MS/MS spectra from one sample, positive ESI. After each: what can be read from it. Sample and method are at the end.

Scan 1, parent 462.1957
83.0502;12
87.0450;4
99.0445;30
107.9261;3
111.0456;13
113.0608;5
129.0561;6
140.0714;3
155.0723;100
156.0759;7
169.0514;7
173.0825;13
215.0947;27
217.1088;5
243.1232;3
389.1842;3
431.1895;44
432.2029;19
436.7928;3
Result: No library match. Candidate ion formulas, none certain: C20H32NO11+, score 0.29. By mass alone: 111.0456 C6H7O2+. RT = 0.1 min

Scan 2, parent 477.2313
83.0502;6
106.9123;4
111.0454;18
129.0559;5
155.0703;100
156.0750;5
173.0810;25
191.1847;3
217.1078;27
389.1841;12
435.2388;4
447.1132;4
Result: Ion C22H37O11+, likely [M+H]+ of C22H36O11; structure open. RT = 0.1 min.
Candidates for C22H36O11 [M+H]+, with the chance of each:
- O=C1CCCCC(=O)OCCOCCOC(=O)CCCCC(=O)OCCOCCOCCO1 (in silico), p=20%
- none of these, p=80%
Peak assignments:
- 83.0502 = C5H7O+
- 111.0454 = C6H7O2+
- 129.0559 = C6H9O3+
- 217.1078 = C10H17O5+
- 389.1841 = C18H29O9+

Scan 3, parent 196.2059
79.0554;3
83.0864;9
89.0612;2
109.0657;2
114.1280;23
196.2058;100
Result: [M+H]+ of C13H25N; best candidate, uncertain: N,N-Dicyclohexylmethylamine, CN(C1CCCCC1)C1CCCCC1. Class: Organonitrogen compounds. RT = 0.1 min.
Candidates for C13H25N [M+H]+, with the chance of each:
- N,N-Dicyclohexylmethylamine, CN(C1CCCCC1)C1CCCCC1, p=60%
- N-hept-6-enylcyclohexanamine, C=CCCCCCNC1CCCCC1, p=6%
- none of these, p=34%
Peak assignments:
- 79.0554 = C6H7+
- 83.0864 = C6H11+
- 114.1280 = C7H16N+
- 196.2058 = C13H26N+ precursor

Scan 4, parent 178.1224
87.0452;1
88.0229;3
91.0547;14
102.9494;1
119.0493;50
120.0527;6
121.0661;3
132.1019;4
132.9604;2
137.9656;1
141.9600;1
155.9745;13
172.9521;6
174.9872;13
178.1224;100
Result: The ion is C11H16NO+. A better scan would help confirm this. RT = 0.2 min.
Peak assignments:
- 91.0547 = C7H7+
- 119.0493 = C8H7O+
- 121.0661 = C8H9O+
- 178.1224 = C11H16NO+ precursor

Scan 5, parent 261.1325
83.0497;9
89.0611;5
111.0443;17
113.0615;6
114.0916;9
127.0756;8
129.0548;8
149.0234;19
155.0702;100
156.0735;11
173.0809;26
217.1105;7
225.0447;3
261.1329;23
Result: Likely magnesium adduct ion: MgC12H19N3O2+. RT = 0.1 min

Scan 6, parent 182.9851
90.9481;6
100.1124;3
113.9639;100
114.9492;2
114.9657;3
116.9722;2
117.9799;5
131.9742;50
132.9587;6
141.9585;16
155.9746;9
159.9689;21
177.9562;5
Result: Reads as inorganic or metal-containing ion. RT = 0.2 min

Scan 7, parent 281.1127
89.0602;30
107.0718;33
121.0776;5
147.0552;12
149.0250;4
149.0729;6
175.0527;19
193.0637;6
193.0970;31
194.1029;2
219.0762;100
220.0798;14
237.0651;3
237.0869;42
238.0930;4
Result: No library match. Candidate ion formulas, none certain: C13H17N2O5+, score 0.59. The first would be C13H16N2O5 as [M+H]+. Under C13H17N2O5+: main product ions: 237.0869 C11H13N2O4+, 219.0762 C11H11N2O3+, 193.0970 C10H13N2O2+, 149.0729 C8H9N2O+, 149.0250 C8H5O3+, 147.0552 C8H7N2O+, 121.0776 C7H9N2+, 107.0718 C4H11O3+, 89.0602 C4H9O2+. RT = 0.1 min

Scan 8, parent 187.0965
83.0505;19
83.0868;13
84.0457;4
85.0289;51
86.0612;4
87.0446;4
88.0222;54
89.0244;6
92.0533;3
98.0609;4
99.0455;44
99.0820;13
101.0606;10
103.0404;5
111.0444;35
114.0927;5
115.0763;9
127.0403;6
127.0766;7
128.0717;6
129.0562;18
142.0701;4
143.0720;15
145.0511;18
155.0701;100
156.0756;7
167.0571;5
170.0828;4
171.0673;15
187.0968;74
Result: Ion C9H15O4+, likely [M+H]+ of C9H14O4; structure open. RT = 0.1 min.
Candidates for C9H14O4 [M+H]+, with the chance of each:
- 4-(1-methoxyethoxy)-2,5-dimethylfuran-3-one, COC(C)OC1=C(C)OC(C)C1=O, p=16%
- none of these, p=84%
Peak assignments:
- 83.0505 = C5H7O+
- 83.0868 = C6H11+
- 85.0289 = C4H5O2+
- 99.0455 = C5H7O2+
- 99.0820 = C6H11O+
- 101.0606 = C5H9O2+
- 103.0404 = C4H7O3+
- 111.0444 = C6H7O2+
- 115.0763 = C6H11O2+
- 127.0403 = C6H7O3+
- 127.0766 = C7H11O2+
- 129.0562 = C6H9O3+
- 143.0720 = C7H11O3+
- 145.0511 = C6H9O4+
- 171.0673 = C8H11O4+
- 187.0968 = C9H15O4+ precursor

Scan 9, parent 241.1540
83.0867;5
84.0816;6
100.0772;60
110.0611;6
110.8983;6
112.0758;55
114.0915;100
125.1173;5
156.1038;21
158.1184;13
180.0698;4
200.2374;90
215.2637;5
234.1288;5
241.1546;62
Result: Ion C12H21N2O3+, likely [M+H]+ of C12H20N2O3; structure open. RT = 0.1 min.
Peak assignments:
- 83.0867 = C6H11+
- 84.0816 = C5H10N+
- 100.0772 = C5H10NO+
- 110.0611 = C6H8NO+
- 112.0758 = C6H10NO+
- 114.0915 = C6H12NO+
- 156.1038 = C8H14NO2+
- 158.1184 = C8H16NO2+
- 241.1546 = C12H21N2O3+ precursor

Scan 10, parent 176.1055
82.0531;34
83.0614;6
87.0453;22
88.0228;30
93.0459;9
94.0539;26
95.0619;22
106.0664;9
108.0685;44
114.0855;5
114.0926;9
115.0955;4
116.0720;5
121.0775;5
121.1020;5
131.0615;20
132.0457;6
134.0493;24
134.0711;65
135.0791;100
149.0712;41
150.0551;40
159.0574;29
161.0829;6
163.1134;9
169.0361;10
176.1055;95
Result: Ion formula probably C11H14NO+. A better scan would help confirm this. Some main peaks are unassigned, so the spectrum may be mixed. RT = 0.1 min

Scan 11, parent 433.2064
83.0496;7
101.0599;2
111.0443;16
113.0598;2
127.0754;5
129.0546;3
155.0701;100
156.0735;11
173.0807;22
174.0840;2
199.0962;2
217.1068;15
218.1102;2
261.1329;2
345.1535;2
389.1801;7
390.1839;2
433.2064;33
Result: [M+H]+ of C20H32O10; best candidate, uncertain: 1,4,7,14,17,20-hexaoxacyclohexacosane-8,13,21,26-tetrone, O=C1CCCCC(=O)OCCOCCOC(=O)CCCCC(=O)OCCOCCO1. Class: Carboxylic acids and derivatives. RT = 0.0 min.
Candidates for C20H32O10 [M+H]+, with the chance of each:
- 1,4,7,14,17,20-hexaoxacyclohexacosane-8,13,21,26-tetrone, O=C1CCCCC(=O)OCCOCCOC(=O)CCCCC(=O)OCCOCCO1, p=67%
- none of these, p=33%
Peak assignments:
- 83.0496 = C5H7O+
- 111.0443 = C6H7O2+
- 127.0754 = C7H11O2+
- 217.1068 = C10H17O5+
- 389.1801 = C18H29O9+
- 433.2064 = C20H33O10+ precursor

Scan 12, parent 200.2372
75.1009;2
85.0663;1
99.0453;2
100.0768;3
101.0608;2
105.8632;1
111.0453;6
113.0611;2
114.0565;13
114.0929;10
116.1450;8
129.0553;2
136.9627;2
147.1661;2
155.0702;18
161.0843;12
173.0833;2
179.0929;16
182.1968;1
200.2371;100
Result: Ion formula probably C13H30N+. A better scan would help confirm this. RT = 0.1 min

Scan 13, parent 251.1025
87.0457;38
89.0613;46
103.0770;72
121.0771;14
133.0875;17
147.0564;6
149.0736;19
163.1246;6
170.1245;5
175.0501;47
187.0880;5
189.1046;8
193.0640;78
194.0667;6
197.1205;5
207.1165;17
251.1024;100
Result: Ion formula probably C12H15N2O4+. The call may need more than this one scan. RT = 0.1 min.
Peak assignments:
- 87.0457 = C4H7O2+
- 89.0613 = C4H9O2+
- 103.0770 = C5H11O2+
- 121.0771 = C7H9N2+
- 147.0564 = C8H7N2O+
- 163.1246 = C10H15N2+
- 175.0501 = C9H7N2O2+
- 187.0880 = C11H11N2O+
- 189.1046 = C11H13N2O+
- 251.1024 = C12H15N2O4+ precursor

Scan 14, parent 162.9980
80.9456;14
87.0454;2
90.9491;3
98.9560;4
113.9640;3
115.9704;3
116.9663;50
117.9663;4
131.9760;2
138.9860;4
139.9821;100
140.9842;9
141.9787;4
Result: Reads as inorganic or metal-containing ion. RT = 0.2 min

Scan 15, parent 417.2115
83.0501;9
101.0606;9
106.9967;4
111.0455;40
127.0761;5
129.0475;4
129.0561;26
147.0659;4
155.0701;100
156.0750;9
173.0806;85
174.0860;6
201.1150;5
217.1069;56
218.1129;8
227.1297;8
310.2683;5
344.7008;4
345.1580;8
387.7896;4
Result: Ion C20H33O9+, likely [M+H]+ of C20H32O9; structure open. RT = 0.1 min.
Candidates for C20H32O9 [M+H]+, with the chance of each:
- O=C1CCCCC(=O)OCCOCCOC(=O)CCCCC(=O)OCCCCO1 (in silico), p=12%
- CC1CCOC(=O)CCCCC(=O)OCCOCCOC(=O)CCCCC(=O)O1 (in silico), p=3%
- none of these, p=85%
Peak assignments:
- 83.0501 = C5H7O+
- 101.0606 = C5H9O2+
- 106.9967 = C2H3O5+
- 111.0455 = C6H7O2+
- 127.0761 = C7H11O2+
- 129.0561 = C6H9O3+
- 147.0659 = C6H11O4+
- 217.1069 = C10H17O5+
- 227.1297 = C12H19O4+
- 345.1580 = C16H25O8+

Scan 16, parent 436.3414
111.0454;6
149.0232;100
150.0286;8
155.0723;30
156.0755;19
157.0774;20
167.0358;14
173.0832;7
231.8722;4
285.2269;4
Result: Ion C26H46NO4+, likely [M+NH4]+ of C26H42O4; structure open. Class: Benzene and substituted derivatives. A better scan would help confirm this. RT = 0.2 min.
Candidates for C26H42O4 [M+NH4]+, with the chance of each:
- Dinonyl phthalate, CCCCCCCCCOC(=O)c1ccccc1C(=O)OCCCCCCCCC, p=7%
- dinonan-2-yl benzene-1,3-dicarboxylate, CCCCCCCC(C)OC(=O)c1cccc(C(=O)OC(C)CCCCCCC)c1, p=3%
- none of these, p=90%
Peak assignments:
- 111.0454 = C6H7O2+
- 149.0232 = C8H5O3+
- 167.0358 = C8H7O4+

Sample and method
Organism or sample type: Homo sapiens
MS platform: Q Exactive
Preparation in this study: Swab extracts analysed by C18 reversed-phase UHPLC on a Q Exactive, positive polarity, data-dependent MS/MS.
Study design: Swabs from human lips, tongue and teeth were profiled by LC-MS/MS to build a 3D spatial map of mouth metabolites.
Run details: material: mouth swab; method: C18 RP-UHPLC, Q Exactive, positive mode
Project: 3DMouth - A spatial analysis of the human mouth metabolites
Tags: Human, Swab, Mouth, Teeth
Accession: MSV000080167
